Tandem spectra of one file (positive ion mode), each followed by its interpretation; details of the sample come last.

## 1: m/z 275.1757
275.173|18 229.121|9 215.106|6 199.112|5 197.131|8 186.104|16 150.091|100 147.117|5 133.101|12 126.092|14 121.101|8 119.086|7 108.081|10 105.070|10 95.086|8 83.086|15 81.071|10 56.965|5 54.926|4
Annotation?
Tentative composition C16H23N2O2+. A better scan would help confirm this. Estimated probability 0.72. Retention 220 s.
Peaks:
  275.173 C16H23N2O2+ (precursor)
  215.106 C14H15O2+ loss of C2H8N2
  199.112 C14H15O+ loss of C2H8N2O
  186.104 C13H14O+•
  150.091 C9H12NO+ loss of C7H11NO
  147.117 C11H15+ loss of C5H8N2O2
  133.101 C10H13+ loss of C6H10N2O2
  126.092 C7H12NO+ loss of C9H11NO
  121.101 C9H13+ loss of C7H10N2O2
  119.086 C9H11+ loss of C7H12N2O2
  108.081 C7H10N+ loss of C9H13NO2
  105.070 C8H9+ loss of C8H14N2O2
  95.086 C7H11+ loss of C9H12N2O2
  83.086 C6H11+ loss of C10H12N2O2
  81.071 C6H9+ loss of C10H14N2O2

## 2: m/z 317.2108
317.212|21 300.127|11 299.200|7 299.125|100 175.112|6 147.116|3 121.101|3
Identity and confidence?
Tentative composition C20H29O3+. Some main peaks are unassigned, so the spectrum may be mixed. Retention 220 s.

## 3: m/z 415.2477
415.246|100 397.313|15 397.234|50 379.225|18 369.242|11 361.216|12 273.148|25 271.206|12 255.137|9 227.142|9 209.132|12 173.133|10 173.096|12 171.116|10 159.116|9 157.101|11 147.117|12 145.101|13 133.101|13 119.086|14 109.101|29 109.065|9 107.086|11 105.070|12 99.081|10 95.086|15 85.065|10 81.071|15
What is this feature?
Precursor loses CH2O2 to 369.242, 3 H2O to 361.216. Small ions: 173.133 C13H17+, 157.101 C12H13+, 147.117 C11H15+, 145.101 C11H13+, 133.101 C10H13+, 119.086 C9H11+, 109.101 C8H13+, 109.065 C7H9O+, 107.086 C8H11+, 105.070 C8H9+. Retention 221 s.

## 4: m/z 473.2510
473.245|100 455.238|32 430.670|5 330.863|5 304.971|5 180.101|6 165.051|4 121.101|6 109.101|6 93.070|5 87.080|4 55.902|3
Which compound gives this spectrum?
Small ions: 121.101 C9H13+, 109.101 C8H13+, 93.070 C7H9+, 87.080 C5H11O+. Retention 221 s.

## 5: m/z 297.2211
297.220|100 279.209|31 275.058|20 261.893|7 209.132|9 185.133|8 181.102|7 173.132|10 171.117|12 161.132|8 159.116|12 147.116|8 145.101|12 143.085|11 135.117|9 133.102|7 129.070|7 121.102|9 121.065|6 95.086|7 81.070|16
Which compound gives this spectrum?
Ion formula C21H29O+; adduct and structure open. Estimated probability 0.92. Retention 221 s.
Structure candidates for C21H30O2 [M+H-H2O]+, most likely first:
  16-Dehydropregnenolone, CC(=O)C1=CCC2C3CC=C4CC(O)CCC4(C)C3CCC12C 0.32
  17-alpha-Pregn-5-en-20-yne-3-beta,17-beta-diol, C#CC1(O)CCC2C3CC=C4CC(O)CCC4(C)C3CCC21C 0.08
  none of these 0.60
Peaks:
  297.220 C21H29O+ (precursor)
  209.132 C16H17+ loss of C5H12O
  185.133 C14H17+ loss of C7H12O
  181.102 C14H13+ loss of C7H16O
  173.132 C13H17+ loss of C8H12O
  171.117 C13H15+ loss of C8H14O
  161.132 C12H17+ loss of C9H12O
  159.116 C12H15+ loss of C9H14O
  145.101 C11H13+ loss of C10H16O
  143.085 C11H11+ loss of C10H18O
  135.117 C10H15+ loss of C11H14O
  133.102 C10H13+ loss of C11H16O
  129.070 C10H9+ loss of C11H20O
  121.102 C9H13+ loss of C12H16O
  121.065 C8H9O+ loss of C13H20
  95.086 C7H11+
  81.070 C6H9+

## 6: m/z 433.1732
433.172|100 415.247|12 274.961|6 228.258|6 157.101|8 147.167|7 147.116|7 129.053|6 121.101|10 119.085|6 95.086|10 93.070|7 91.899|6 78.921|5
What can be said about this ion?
Tentative composition C23H26N2NaO5+. A better scan would help confirm this. Estimated probability 0.81. Retention 225 s.
Peaks:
  433.172 C23H26N2NaO5+ (precursor)
  157.101 C12H13+
  147.116 C11H15+
  129.053 C4H10NaO3+
  121.101 C9H13+
  119.085 C9H11+
  95.086 C7H11+
  93.070 C7H9+

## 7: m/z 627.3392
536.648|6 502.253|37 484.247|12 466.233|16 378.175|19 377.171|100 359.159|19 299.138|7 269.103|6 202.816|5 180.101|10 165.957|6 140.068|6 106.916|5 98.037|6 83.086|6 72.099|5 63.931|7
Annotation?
Tentative composition C33H47N4O8+. Estimated probability 0.63. Retention 225 s.
Peaks:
  484.247 C31H34NO4+ loss of C2H13N3O4
  466.233 C26H32N3O5+ loss of C7H15NO3
  377.171 C19H25N2O6+
  359.159 C19H23N2O5+
  180.101 C10H14NO2+
  83.086 C6H11+

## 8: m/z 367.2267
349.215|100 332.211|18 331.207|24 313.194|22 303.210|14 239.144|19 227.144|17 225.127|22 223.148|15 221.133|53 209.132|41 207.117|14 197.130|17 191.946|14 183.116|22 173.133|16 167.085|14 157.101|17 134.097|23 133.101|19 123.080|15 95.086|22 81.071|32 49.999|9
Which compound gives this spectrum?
Ion formula C24H31O3+; adduct and structure open. Likely class: Steroids and steroid derivatives. Estimated probability 1.00. Retention 226 s.
Structure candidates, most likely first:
  Dehydrocholic acid, CC(CCC(=O)O)C1CCC2C3C(=O)CC4CC(=O)CCC4(C)C3CC(=O)C12C as [M+H-2H2O]+ 0.30
  CC(CCC(=O)O)C1CCC2C3CC(=O)C4CC(=O)CCC4(C)C3CC(=O)C12C as [M+H-2H2O]+ 0.09
  C=CC1C=C2CC(=O)CCC2C2CCC3(C)C(C4CC4C34CCC(=O)O4)C12 as [M+H]+ 0.04
  none of these 0.57
Peaks:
  239.144 C17H19O+ loss of C7H12O2
  227.144 C16H19O+ loss of C8H12O2
  225.127 C16H17O+ loss of C8H14O2
  223.148 C17H19+ loss of C7H12O3
  221.133 C17H17+ loss of C7H14O3
  209.132 C16H17+ loss of C8H14O3
  207.117 C16H15+ loss of C8H16O3
  183.116 C14H15+ loss of C10H16O3
  173.133 C13H17+ loss of C11H14O3
  167.085 C13H11+
  157.101 C12H13+
  133.101 C10H13+
  123.080 C8H11O+
  95.086 C7H11+
  81.071 C6H9+

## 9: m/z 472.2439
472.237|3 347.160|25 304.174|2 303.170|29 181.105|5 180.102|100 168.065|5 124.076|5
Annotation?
Tentative composition C25H34N3O6+. Another ion of the same compound would help confirm this. Estimated probability 0.67. Retention 226 s.
Peaks:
  347.160 C18H23N2O5+ loss of C7H11NO
  303.170 C17H23N2O3+ loss of C8H11NO3
  180.102 C10H14NO2+
  168.065 C8H10NO3+
  124.076 C7H10NO+

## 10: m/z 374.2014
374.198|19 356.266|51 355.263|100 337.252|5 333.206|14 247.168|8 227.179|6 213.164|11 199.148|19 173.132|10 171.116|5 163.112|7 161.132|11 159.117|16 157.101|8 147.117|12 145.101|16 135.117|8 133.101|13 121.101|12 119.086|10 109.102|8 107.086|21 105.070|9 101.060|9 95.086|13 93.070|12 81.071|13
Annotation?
Small ions: 173.132 C13H17+, 163.112 C11H15O+, 161.132 C12H17+, 159.117 C12H15+, 147.117 C11H15+, 145.101 C11H13+, 135.117 C10H15+, 133.101 C10H13+, 121.101 C9H13+, 119.086 C9H11+, 109.102 C8H13+, 107.086 C8H11+, 105.070 C8H9+, 101.060 C5H9O2+, 95.086 C7H11+, 93.070 C7H9+. Retention 227 s.

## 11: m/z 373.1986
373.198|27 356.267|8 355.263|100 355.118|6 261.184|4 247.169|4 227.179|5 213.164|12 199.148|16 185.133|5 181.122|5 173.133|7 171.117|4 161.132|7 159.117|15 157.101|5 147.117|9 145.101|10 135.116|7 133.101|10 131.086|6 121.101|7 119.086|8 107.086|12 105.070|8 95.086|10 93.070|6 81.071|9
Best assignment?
C20H30NaO5+; most likely C20H30O5 as [M+Na]+. No structure assigned. Retention 227 s.

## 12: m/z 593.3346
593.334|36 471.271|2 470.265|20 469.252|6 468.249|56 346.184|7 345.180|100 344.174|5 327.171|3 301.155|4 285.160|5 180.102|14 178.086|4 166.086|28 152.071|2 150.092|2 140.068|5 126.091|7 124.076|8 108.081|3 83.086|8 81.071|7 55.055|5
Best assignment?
[M+H]+ of C33H44N4O6; best candidate, uncertain: Urobilinogen, CCC1=C(C)C(Cc2[nH]c(Cc3[nH]c(CC4NC(=O)C(C)=C4CC)c(C)c3CCC(=O)O)c(CCC(=O)O)c2C)NC1=O. Likely class: Tetrapyrroles and derivatives. Estimated probability 0.54. Retention 228 s.
Structure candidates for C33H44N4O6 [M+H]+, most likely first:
  Urobilinogen, CCC1=C(C)C(Cc2[nH]c(Cc3[nH]c(CC4NC(=O)C(C)=C4CC)c(C)c3CCC(=O)O)c(CCC(=O)O)c2C)NC1=O 0.54
  none of these 0.46
Peaks:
  593.334 C33H45N4O6+ (precursor)
  470.265 C26H36N3O5+ loss of C7H9NO
  468.249 C26H34N3O5+ loss of C7H11NO
  345.180 C19H25N2O4+
  301.155 C17H21N2O3+
  285.160 C17H21N2O2+
  180.102 C10H14NO2+
  166.086 C9H12NO2+
  126.091 C7H12NO+
  124.076 C7H10NO+
  83.086 C6H11+
  81.071 C6H9+
  55.055 C4H7+

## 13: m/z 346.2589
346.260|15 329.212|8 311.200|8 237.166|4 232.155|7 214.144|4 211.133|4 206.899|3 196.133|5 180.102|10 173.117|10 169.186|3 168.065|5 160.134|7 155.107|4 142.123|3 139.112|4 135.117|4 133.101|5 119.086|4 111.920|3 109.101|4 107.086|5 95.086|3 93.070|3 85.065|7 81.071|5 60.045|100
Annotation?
Small ions: 173.117 C9H17O3+, 160.134 C8H18NO2+, 133.101 C10H13+. Retention 228 s.

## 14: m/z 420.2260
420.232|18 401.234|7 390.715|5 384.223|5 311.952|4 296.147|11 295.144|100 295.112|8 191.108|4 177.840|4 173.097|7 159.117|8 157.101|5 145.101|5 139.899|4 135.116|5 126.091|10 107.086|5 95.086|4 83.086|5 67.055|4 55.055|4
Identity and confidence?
Tentative composition C25H30N3O3+. Estimated probability 0.71. Retention 228 s.
Peaks:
  420.232 C25H30N3O3+ (precursor)
  295.144 C18H19N2O2+ loss of C7H11NO
  295.112 C22H15O+ loss of C3H15N3O2
  173.097 C12H13O+
  159.117 C12H15+
  157.101 C12H13+
  145.101 C11H13+
  135.116 C10H15+
  126.091 C7H12NO+
  107.086 C8H11+
  95.086 C7H11+
  83.086 C6H11+

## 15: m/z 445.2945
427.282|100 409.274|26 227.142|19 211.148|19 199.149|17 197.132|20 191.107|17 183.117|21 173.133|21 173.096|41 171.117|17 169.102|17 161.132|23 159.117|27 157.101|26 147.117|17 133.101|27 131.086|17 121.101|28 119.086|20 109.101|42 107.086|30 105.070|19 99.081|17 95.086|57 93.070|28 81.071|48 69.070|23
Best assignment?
Ion formula C27H41O5+; adduct and structure open. Estimated probability 0.99. Retention 230 s.
Peaks:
  409.274 C27H37O3+ loss of 2 H2O
  227.142 C16H19O+
  211.148 C16H19+
  199.149 C15H19+
  197.132 C15H17+
  191.107 C12H15O2+
  183.117 C14H15+
  173.133 C13H17+
  173.096 C12H13O+
  171.117 C13H15+
  169.102 C13H13+
  161.132 C12H17+
  159.117 C12H15+
  157.101 C12H13+
  147.117 C11H15+
  133.101 C10H13+
  131.086 C10H11+
  121.101 C9H13+
  119.086 C9H11+
  109.101 C8H13+
  107.086 C8H11+
  105.070 C8H9+
  99.081 C6H11O+
  95.086 C7H11+
  93.070 C7H9+
  81.071 C6H9+
  69.070 C5H9+

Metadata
Organism: Rattus norvegicus
Instrument: Q Exactive
Method: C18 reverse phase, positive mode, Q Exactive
Time: time point 3
Strain: Sprague Dawley
Treatment: prebiotic diet (GOS and polydextrose)
Extract: methanol-water methanol-water (1:1)
Material: feces
Latitude and longitude as deposited: 42.06 N, 87.67 W
Sleep: ad libitum
Title: ONR Primary - Stool and Plasma
Keywords: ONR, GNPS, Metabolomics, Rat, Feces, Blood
